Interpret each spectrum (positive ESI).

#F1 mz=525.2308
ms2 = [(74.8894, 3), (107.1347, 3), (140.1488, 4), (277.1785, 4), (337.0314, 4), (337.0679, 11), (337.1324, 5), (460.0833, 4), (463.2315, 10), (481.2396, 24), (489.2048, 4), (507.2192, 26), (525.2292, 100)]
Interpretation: The ion is C24H38NaO11+. This scan alone may not settle the call. tR 5.5 min.

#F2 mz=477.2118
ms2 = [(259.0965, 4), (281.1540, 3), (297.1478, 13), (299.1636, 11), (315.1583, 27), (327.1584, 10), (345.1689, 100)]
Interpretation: Ion formula probably C25H33O9+. tR 5.6 min.

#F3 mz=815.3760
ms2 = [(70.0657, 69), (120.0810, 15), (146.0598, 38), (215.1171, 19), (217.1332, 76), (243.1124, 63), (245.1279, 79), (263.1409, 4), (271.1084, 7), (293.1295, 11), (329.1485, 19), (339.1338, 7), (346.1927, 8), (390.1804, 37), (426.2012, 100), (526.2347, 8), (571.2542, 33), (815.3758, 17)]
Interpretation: Ion formula probably C46H51N6O8+. tR 5.6 min.
Peak formulas, by exact mass: 70.0657 C4H8N+ | 120.0810 C8H10N+ | 146.0598 C9H8NO+ | 215.1171 C11H13N5+• | 217.1332 C13H17N2O+ | 243.1124 C14H15N2O2+ | 245.1279 C14H17N2O2+ | 271.1084 C15H15N2O3+ | 293.1295 C18H17N2O2+ | 329.1485 C16H19N5O3+• | 339.1338 C19H19N2O4+ | 390.1804 C21H22N6O2+• | 526.2347 C31H32N3O5+ | 571.2542 C32H35N4O6+ | 815.3758 C46H51N6O8+ (precursor)

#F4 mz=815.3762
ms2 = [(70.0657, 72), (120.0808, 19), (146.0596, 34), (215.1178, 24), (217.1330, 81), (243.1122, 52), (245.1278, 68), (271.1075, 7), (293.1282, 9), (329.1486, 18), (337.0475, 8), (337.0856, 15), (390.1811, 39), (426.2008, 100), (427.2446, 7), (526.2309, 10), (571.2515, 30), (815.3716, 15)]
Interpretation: Ion formula probably C46H51N6O8+. tR 5.6 min.
Peak formulas, by exact mass: 70.0657 C4H8N+ | 120.0808 C8H10N+ | 146.0596 C9H8NO+ | 215.1178 C13H15N2O+ | 217.1330 C13H17N2O+ | 243.1122 C14H15N2O2+ | 245.1278 C14H17N2O2+ | 271.1075 C15H15N2O3+ | 293.1282 C18H17N2O2+ | 329.1486 C16H19N5O3+• | 337.0856 C23H13O3+ | 390.1811 C23H24N3O3+ | 526.2309 C26H32N5O7+ | 571.2515 C27H35N6O8+ | 815.3716 C46H51N6O8+ (precursor)

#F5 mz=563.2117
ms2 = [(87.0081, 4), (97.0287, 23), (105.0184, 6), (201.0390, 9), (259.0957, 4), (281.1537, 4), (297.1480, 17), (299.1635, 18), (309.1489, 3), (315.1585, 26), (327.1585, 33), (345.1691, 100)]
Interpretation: Likely formula C28H34O12 ([M+H]+, ion C28H35O12+). tR 6.0 min.
Peak formulas, by exact mass: 87.0081 C3H3O3+ | 97.0287 C5H5O2+ | 105.0184 C3H5O4+ | 201.0390 C8H9O6+ | 281.1537 C19H21O2+ | 297.1480 C19H21O3+ | 315.1585 C19H23O4+ | 327.1585 C20H23O4+ | 345.1691 C20H25O5+

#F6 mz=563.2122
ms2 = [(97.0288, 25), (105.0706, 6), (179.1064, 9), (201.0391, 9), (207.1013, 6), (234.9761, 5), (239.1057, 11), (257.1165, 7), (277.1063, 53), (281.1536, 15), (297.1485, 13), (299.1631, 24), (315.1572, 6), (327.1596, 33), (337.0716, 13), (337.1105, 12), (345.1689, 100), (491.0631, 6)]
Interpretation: Likely formula C28H34O12 ([M+H]+, ion C28H35O12+). tR 5.7 min.

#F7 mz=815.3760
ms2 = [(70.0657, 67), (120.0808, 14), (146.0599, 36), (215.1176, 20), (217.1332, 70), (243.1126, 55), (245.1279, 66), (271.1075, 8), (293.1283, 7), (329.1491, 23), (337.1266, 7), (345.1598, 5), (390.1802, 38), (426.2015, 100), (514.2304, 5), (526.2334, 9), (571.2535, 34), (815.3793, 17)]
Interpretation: Ion formula probably C46H51N6O8+. tR 5.6 min.
Peak formulas, by exact mass: 70.0657 C4H8N+ | 120.0808 C8H10N+ | 146.0599 C9H8NO+ | 215.1176 C13H15N2O+ | 217.1332 C13H17N2O+ | 243.1126 C14H15N2O2+ | 245.1279 C14H17N2O2+ | 271.1075 C15H15N2O3+ | 293.1283 C18H17N2O2+ | 329.1491 C18H21N2O4+ | 337.1266 C13H17N6O5+ | 345.1598 C22H21N2O2+ | 390.1802 C21H22N6O2+• | 514.2304 C25H32N5O7+ | 526.2334 C31H32N3O5+ | 815.3793 C46H51N6O8+ (precursor)

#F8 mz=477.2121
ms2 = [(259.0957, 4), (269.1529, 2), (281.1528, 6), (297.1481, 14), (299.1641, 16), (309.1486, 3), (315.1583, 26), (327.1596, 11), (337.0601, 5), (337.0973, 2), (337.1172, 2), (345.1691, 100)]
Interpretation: Ion formula probably C25H33O9+. tR 5.6 min.
Peak formulas, by exact mass: 297.1481 C19H21O3+ | 299.1641 C19H23O3+ | 327.1596 C20H23O4+ | 345.1691 C20H25O5+

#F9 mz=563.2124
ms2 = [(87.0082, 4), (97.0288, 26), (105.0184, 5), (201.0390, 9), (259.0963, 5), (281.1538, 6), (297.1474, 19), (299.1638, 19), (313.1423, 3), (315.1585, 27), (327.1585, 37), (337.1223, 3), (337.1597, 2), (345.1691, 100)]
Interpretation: Likely formula C28H34O12 ([M+H]+, ion C28H35O12+). tR 6.0 min.
Peak formulas, by exact mass: 87.0082 C3H3O3+ | 97.0288 C5H5O2+ | 105.0184 C3H5O4+ | 201.0390 C8H9O6+ | 259.0963 C15H15O4+ | 281.1538 C19H21O2+ | 299.1638 C19H23O3+ | 315.1585 C19H23O4+ | 327.1585 C20H23O4+ | 345.1691 C20H25O5+

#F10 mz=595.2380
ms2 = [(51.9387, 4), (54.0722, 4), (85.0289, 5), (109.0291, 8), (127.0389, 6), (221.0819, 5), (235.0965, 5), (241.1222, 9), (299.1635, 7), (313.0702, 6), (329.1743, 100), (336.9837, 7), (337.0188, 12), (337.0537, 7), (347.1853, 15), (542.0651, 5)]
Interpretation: Likely formula C29H38O13 ([M+H]+, ion C29H39O13+). Likely class: Prenol lipids. tR 5.7 min.
Peak formulas, by exact mass: 85.0289 C4H5O2+ | 109.0291 C6H5O2+ | 127.0389 C6H7O3+ | 221.0819 C12H13O4+ | 235.0965 C13H15O4+ | 241.1222 C16H17O2+ | 299.1635 C19H23O3+ | 313.0702 C17H13O6+ | 329.1743 C20H25O4+ | 337.0188 C14H9O10+ | 347.1853 C20H27O5+
Possible structures for C29H38O13 [M+H]+ (probability): CC1Cc2c(O)c3c(c(O)c2O1)C1(C)CCC(OC2OC(COC(=O)CC(=O)O)C(O)C(O)C2O)C(C)(C)C1CC3=O (in silico) 0.11 | CC1(C)CCCC2(C)c3c(c(OC4OC(COC(=O)CC(=O)O)C(O)C(O)C4O)c(CO)c4c3C(O)OC4=O)CCC12 (in silico) 0.03 | none of these 0.86

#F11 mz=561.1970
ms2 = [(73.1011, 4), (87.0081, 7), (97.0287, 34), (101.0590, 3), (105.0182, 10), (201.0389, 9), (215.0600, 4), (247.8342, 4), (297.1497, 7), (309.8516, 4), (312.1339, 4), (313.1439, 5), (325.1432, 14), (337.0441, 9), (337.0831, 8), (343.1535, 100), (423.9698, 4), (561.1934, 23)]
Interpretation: Ion formula probably C28H33O12+. This scan alone may not settle the call. tR 5.5 min.
Peak formulas, by exact mass: 87.0081 C3H3O3+ | 97.0287 C5H5O2+ | 105.0182 C3H5O4+ | 201.0389 C8H9O6+ | 297.1497 C19H21O3+ | 313.1439 C19H21O4+ | 325.1432 C20H21O4+ | 343.1535 C20H23O5+ | 561.1934 C28H33O12+ (precursor)

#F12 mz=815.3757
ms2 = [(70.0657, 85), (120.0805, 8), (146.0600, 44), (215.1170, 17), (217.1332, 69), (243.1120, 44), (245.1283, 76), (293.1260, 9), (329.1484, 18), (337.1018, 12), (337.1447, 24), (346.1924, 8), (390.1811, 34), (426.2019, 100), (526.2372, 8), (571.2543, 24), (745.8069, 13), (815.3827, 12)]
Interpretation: Ion formula probably C46H51N6O8+. tR 5.7 min.
Peak formulas, by exact mass: 70.0657 C4H8N+ | 120.0805 C8H10N+ | 146.0600 C9H8NO+ | 215.1170 C11H13N5+• | 217.1332 C13H17N2O+ | 243.1120 C12H13N5O+• | 245.1283 C14H17N2O2+ | 329.1484 C16H19N5O3+• | 346.1924 C22H24N3O+ | 390.1811 C23H24N3O3+ | 426.2019 C23H28N3O5+ | 526.2372 C36H32NO3+ | 571.2543 C32H35N4O6+ | 815.3827 C46H51N6O8+ (precursor)

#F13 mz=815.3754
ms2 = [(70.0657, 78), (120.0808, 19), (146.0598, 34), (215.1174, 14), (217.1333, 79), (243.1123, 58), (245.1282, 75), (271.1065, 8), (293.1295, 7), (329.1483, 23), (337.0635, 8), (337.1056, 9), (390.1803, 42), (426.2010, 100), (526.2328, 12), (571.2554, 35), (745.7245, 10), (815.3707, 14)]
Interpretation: Ion formula probably C46H51N6O8+. tR 5.7 min.
Peak formulas, by exact mass: 70.0657 C4H8N+ | 120.0808 C8H10N+ | 146.0598 C9H8NO+ | 215.1174 C13H15N2O+ | 217.1333 C13H17N2O+ | 243.1123 C14H15N2O2+ | 245.1282 C14H17N2O2+ | 293.1295 C18H17N2O2+ | 329.1483 C16H19N5O3+• | 337.1056 C16H13N6O3+ | 390.1803 C21H22N6O2+• | 571.2554 C32H35N4O6+ | 815.3707 C46H51N6O8+ (precursor)

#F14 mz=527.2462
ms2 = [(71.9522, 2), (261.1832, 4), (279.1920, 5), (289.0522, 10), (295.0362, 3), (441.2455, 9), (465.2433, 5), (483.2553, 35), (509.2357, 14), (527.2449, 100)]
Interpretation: Likely formula C24H40O11 ([M+Na]+, ion C24H40NaO11+). tR 5.5 min.

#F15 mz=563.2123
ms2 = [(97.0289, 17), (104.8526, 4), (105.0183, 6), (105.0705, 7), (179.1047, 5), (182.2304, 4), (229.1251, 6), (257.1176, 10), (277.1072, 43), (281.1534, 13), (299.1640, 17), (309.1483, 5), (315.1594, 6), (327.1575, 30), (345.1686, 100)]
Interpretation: Likely formula C28H34O12 ([M+H]+, ion C28H35O12+). tR 5.7 min.

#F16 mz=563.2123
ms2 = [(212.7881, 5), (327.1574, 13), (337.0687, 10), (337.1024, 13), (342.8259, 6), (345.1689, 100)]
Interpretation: Ion formula probably C28H35O12+. tR 5.8 min.

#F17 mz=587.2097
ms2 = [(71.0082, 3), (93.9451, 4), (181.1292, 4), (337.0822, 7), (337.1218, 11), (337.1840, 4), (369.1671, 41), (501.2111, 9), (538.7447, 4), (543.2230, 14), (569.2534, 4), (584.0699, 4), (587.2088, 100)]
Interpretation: Ion formula probably C28H36NaO12+. tR 5.9 min.
Peak formulas, by exact mass: 369.1671 C20H26NaO5+ | 501.2111 C25H34NaO9+ (C3H2O3 lost) | 587.2088 C28H36NaO12+ (precursor)

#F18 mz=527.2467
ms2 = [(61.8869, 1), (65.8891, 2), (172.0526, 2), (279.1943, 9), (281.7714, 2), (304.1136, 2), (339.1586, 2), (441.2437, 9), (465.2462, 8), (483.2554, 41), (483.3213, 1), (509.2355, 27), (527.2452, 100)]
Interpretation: Likely formula C24H40O11 ([M+Na]+, ion C24H40NaO11+). tR 5.5 min.

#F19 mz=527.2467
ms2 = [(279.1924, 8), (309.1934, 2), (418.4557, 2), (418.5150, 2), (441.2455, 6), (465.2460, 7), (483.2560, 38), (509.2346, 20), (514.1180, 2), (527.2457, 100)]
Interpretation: Likely formula C24H40O11 ([M+Na]+, ion C24H40NaO11+). tR 5.5 min.
Peak formulas, by exact mass: 279.1924 C15H28NaO3+ | 441.2455 C21H38NaO8+ (C3H2O3 lost) | 465.2460 C23H38NaO8+ (CH2O3 lost) | 483.2560 C23H40NaO9+ (CO2 lost) | 527.2457 C24H40NaO11+ (precursor)

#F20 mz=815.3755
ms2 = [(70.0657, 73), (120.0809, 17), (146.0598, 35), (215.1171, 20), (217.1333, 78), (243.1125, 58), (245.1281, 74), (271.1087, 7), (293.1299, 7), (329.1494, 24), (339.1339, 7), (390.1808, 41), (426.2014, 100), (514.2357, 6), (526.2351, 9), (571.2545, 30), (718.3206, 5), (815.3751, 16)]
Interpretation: Ion formula probably C46H51N6O8+. tR 5.6 min.
Peak formulas, by exact mass: 70.0657 C4H8N+ | 120.0809 C8H10N+ | 146.0598 C9H8NO+ | 215.1171 C11H13N5+• | 217.1333 C13H17N2O+ | 243.1125 C14H15N2O2+ | 245.1281 C14H17N2O2+ | 271.1087 C15H15N2O3+ | 329.1494 C18H21N2O4+ | 339.1339 C19H19N2O4+ | 390.1808 C23H24N3O3+ | 426.2014 C21H26N6O4+• | 526.2351 C31H32N3O5+ | 571.2545 C32H35N4O6+ | 815.3751 C46H51N6O8+ (precursor)

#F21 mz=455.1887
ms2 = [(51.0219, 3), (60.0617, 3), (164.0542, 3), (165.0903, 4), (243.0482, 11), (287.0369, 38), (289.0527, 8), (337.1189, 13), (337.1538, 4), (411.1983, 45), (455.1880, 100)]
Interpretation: Likely formula C20H32O10 ([M+Na]+, ion C20H32NaO10+). tR 5.7 min.
Peak formulas, by exact mass: 165.0903 C10H13O2+ | 243.0482 C8H12NaO7+ | 287.0369 C9H12NaO9+ | 289.0527 C9H14NaO9+ | 411.1983 C19H32NaO8+ (CO2 lost) | 455.1880 C20H32NaO10+ (precursor)

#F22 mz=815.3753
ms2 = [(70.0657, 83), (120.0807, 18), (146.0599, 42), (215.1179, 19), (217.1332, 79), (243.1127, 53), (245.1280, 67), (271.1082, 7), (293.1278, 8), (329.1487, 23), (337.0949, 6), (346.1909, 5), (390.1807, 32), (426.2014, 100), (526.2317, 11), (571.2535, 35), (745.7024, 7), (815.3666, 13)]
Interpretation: Ion formula probably C46H51N6O8+. tR 5.7 min.
Peak formulas, by exact mass: 70.0657 C4H8N+ | 120.0807 C8H10N+ | 146.0599 C9H8NO+ | 215.1179 C13H15N2O+ | 217.1332 C13H17N2O+ | 243.1127 C14H15N2O2+ | 245.1280 C14H17N2O2+ | 271.1082 C15H15N2O3+ | 293.1278 C18H17N2O2+ | 329.1487 C16H19N5O3+• | 346.1909 C22H24N3O+ | 390.1807 C23H24N3O3+ | 426.2014 C21H26N6O4+•

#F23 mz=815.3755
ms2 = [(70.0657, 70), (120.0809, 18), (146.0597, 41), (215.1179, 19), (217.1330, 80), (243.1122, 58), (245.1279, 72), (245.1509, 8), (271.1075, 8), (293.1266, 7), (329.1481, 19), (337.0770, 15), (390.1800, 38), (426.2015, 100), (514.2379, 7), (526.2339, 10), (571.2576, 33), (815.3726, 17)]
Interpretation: Ion formula probably C46H51N6O8+. tR 5.7 min.
Peak formulas, by exact mass: 70.0657 C4H8N+ | 120.0809 C8H10N+ | 146.0597 C9H8NO+ | 215.1179 C13H15N2O+ | 217.1330 C13H17N2O+ | 243.1122 C14H15N2O2+ | 245.1279 C14H17N2O2+ | 245.1509 C12H17N6+ | 271.1075 C15H15N2O3+ | 514.2379 C35H32NO3+ | 526.2339 C31H32N3O5+ | 815.3726 C46H51N6O8+ (precursor)

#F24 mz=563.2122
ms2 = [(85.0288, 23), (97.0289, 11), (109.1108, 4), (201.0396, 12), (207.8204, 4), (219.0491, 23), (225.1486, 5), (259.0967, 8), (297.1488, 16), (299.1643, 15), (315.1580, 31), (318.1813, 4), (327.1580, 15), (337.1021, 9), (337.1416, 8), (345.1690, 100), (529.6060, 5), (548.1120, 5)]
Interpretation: Likely formula C28H34O12 ([M+H]+, ion C28H35O12+). tR 5.9 min.
Peak formulas, by exact mass: 85.0288 C4H5O2+ | 97.0289 C5H5O2+ | 201.0396 C8H9O6+ | 225.1486 C13H21O3+ | 259.0967 C15H15O4+ | 297.1488 C19H21O3+ | 299.1643 C19H23O3+ | 345.1690 C20H25O5+

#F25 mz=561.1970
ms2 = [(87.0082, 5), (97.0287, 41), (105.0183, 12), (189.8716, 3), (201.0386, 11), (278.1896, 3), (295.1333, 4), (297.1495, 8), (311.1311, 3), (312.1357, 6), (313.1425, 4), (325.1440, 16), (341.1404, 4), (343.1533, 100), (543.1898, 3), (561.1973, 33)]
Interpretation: Ion formula probably C28H33O12+. This scan alone may not settle the call. tR 5.6 min.
Peak formulas, by exact mass: 87.0082 C3H3O3+ | 97.0287 C5H5O2+ | 105.0183 C3H5O4+ | 201.0386 C8H9O6+ | 295.1333 C19H19O3+ | 297.1495 C19H21O3+ | 325.1440 C20H21O4+ | 343.1533 C20H23O5+ | 561.1973 C28H33O12+ (precursor)

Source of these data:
Source: Thunbergia battiscombei
Instrument: Orbitrap Fusion
Material: stem
Setting: botanical garden, adult live plants
Dataset: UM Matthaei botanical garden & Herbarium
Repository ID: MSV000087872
